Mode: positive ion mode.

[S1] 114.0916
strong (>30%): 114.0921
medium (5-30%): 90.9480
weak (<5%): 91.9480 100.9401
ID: Composition C6H12NO+; not identified further. tR 2.4 min.

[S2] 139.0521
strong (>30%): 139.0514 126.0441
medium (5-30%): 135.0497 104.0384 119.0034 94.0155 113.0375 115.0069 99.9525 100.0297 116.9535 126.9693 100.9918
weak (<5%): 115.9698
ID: Best ion formula, uncertain: C4H12O3P+. A better scan would help confirm this. tR 2.5 min.

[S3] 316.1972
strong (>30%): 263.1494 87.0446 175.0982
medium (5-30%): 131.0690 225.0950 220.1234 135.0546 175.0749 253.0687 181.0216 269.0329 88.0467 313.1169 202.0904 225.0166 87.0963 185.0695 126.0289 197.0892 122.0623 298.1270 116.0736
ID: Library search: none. Formula: undetermined. By mass alone: 87.0446 C4H7O2+. tR 2.5 min.

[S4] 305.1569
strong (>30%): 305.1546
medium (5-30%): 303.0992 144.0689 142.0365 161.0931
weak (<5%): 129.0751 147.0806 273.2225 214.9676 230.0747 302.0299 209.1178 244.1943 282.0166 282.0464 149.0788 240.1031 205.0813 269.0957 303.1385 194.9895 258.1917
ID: Best ion formula, uncertain: C12H26NaO7+. Another ion of the same compound would help confirm this. tR 2.7 min.

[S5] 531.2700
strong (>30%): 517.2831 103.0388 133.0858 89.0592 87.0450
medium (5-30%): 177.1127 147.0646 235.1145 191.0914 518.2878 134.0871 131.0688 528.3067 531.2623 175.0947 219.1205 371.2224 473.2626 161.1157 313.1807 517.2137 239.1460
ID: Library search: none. Formula: undetermined. By mass alone: 103.0388 C4H7O3+, 89.0592 C4H9O2+. tR 3.1 min.

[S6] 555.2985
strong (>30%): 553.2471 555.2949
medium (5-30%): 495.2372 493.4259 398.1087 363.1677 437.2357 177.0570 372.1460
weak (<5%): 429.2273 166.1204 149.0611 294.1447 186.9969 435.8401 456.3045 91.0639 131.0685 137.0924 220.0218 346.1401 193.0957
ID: Composition C23H48NaO13+; not identified further. Another ion of the same compound would help confirm this. tR 3.1 min.

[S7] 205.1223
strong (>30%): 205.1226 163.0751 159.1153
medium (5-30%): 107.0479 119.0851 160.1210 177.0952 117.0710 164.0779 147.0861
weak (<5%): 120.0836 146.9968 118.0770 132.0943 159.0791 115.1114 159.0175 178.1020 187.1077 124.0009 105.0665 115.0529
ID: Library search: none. Formula: undetermined. Precursor loses C3H6 to 163.0751. By mass alone: 119.0851 C9H11+. tR 3.8 min.

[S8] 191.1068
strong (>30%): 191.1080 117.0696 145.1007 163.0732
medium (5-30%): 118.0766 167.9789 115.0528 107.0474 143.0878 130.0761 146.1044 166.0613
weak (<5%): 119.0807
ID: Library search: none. Formula: undetermined. Precursor loses CH2O2 to 145.1007. By mass alone: 145.1007 C11H13+, 117.0696 C9H9+. tR 3.8 min.

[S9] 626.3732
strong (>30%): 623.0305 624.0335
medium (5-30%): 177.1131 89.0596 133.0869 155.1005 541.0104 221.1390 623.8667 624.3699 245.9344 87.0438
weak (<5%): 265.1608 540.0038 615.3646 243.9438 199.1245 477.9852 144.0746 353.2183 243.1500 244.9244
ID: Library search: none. Formula: undetermined. By mass alone: 89.0596 C4H9O2+, 87.0438 C4H7O2+. tR 3.8 min.

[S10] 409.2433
strong (>30%): 215.1279 [C11H19O4+]
medium (5-30%): 391.2326 [C19H35O8+] 216.1324 259.1612 303.1798 [C15H27O6+] 133.0851 392.2463 283.0945
weak (<5%): 217.1316 391.1912 190.1195 304.1850 375.2608 383.1594 207.1001 190.0957 325.2620 212.0072 88.0398 241.1342 265.0817 311.9404
ID: Best ion formula, uncertain: C19H37O9+. A better scan would help confirm this. tR 3.9 min.
Ranked candidates for C19H36O9 [M+H]+: O=C(O)CCCCCCCC(=O)OCCOCCOCCOCCOCCO (in silico), p=0.12 | other, p=0.88

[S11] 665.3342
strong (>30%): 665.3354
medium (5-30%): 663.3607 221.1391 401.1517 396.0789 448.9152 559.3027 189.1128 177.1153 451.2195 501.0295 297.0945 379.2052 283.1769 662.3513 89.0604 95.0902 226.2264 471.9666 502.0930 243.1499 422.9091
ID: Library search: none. Formula: undetermined. By mass alone: 89.0604 C4H9O2+. tR 4.2 min.

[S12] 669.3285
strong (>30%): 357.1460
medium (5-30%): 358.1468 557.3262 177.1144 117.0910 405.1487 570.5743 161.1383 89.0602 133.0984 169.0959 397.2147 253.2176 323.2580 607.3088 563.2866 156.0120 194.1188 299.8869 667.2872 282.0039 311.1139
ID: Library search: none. Formula: undetermined. By mass alone: 117.0910 C6H13O2+, 89.0602 C4H9O2+. tR 5.4 min.

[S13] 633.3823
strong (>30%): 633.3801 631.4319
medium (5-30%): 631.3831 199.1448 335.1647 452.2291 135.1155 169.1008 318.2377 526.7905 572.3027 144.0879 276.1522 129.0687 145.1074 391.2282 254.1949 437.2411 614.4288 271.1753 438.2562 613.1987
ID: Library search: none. Formula: undetermined. By mass alone: 169.1008 C13H13+, 145.1074 C5H13N4O+. tR 5.5 min.

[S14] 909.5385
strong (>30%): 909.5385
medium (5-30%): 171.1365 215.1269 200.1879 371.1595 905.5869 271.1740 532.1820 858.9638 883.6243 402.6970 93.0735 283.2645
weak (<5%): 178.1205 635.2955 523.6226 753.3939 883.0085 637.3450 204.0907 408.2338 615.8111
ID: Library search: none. Formula: undetermined. tR 5.9 min.

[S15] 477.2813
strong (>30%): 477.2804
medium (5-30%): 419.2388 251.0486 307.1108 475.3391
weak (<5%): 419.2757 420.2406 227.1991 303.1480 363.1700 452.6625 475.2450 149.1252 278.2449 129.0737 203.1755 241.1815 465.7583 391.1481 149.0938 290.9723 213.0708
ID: Best ion formula, uncertain: C25H42NaO7+. tR 6.5 min.

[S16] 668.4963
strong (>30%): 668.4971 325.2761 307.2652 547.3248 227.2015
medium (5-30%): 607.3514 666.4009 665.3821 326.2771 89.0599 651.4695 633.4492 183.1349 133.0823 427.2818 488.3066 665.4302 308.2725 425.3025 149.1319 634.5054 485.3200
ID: Best ion formula, uncertain: C34H70NO11+. The call may need more than this one scan. tR 6.8 min.

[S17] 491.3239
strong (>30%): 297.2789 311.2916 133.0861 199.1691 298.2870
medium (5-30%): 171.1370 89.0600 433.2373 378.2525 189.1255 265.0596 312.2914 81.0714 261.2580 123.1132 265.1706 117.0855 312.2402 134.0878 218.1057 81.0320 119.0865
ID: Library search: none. Formula: undetermined. By mass alone: 89.0600 C4H9O2+. tR 7.9 min.

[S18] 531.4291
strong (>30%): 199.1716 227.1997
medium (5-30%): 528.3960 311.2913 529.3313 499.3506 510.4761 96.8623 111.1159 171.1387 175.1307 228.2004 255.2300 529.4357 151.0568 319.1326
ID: Composition C30H59O7+; not identified further. A better scan would help confirm this. Some main peaks are unassigned, so the spectrum may be mixed. tR 8.8 min.

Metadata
Organism: Homo sapiens
Acquired on: maXis
Study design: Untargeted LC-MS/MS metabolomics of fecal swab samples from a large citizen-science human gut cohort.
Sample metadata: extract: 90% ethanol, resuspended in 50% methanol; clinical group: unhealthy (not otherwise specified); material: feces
Data set: AmericanGut3K dataset
